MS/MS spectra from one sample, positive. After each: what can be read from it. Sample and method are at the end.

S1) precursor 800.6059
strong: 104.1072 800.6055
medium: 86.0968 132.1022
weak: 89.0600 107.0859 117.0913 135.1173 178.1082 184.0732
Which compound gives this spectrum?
Ion formula probably C48H82NO8+. RT = 730 s.
Assigned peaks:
800.6055: C48H82NO8+ (precursor)
132.1022: C6H14NO2+
117.0913: C6H13O2+
104.1072: C5H14NO+
86.0968: C5H12N+

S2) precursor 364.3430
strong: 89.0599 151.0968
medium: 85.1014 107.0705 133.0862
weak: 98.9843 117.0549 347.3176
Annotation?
[M+NH4]+ of C20H42O4; a weak lead is 2-[2-(2-tetradecoxyethoxy)ethoxy]ethanol, CCCCCCCCCCCCCCOCCOCCOCCO or something close to it. RT = 728 s.
Assigned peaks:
151.0968: C6H15O4+
107.0705: C4H11O3+
85.1014: C6H13+
Structure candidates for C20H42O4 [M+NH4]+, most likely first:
2-[2-(2-tetradecoxyethoxy)ethoxy]ethanol, CCCCCCCCCCCCCCOCCOCCOCCO: 0.36
other: 0.64

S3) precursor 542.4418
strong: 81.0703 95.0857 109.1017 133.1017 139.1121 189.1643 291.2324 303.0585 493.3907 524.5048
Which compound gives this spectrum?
Tentative formulas, best first: C31H60NO6+ (85% of fragment height). Top candidate: [M+NH4]+ of C31H56O6. Assuming C31H60NO6+: peaks explained: 493.3907 C30H53O5+, 291.2324 C19H31O2+, 189.1643 C14H21+, 139.1121 C9H15O+, 109.1017 C8H13+, 95.0857 C7H11+, 81.0703 C6H9+. RT = 722 s

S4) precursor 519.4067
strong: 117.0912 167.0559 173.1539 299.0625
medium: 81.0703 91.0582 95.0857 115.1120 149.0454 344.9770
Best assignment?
Reads as siloxane background ion. This scan alone may not settle the call. RT = 725 s

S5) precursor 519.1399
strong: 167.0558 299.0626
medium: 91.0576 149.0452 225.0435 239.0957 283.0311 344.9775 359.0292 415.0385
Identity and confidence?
Reads as siloxane background ion. RT = 722 s

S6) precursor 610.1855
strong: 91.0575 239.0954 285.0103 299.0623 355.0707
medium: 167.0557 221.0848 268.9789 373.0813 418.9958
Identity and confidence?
Reads as siloxane background ion. RT = 726 s

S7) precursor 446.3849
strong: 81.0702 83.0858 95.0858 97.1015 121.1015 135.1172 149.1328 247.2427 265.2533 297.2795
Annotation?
Ion formula probably C25H52NO5+. Another ion of the same compound would help confirm this. RT = 722 s.
Assigned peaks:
297.2795: C19H37O2+ (C6H15NO3 lost)
149.1328: C11H17+
135.1172: C10H15+
121.1015: C9H13+
97.1015: C7H13+
95.0858: C7H11+
83.0858: C6H11+
81.0702: C6H9+

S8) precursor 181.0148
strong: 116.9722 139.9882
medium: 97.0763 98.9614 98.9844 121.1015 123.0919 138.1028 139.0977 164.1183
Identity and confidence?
Likely nickel adduct ion: NiC6H9N3+. RT = 730 s

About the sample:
Source given for the study: environmental samples
MS platform: Q Exactive
Material: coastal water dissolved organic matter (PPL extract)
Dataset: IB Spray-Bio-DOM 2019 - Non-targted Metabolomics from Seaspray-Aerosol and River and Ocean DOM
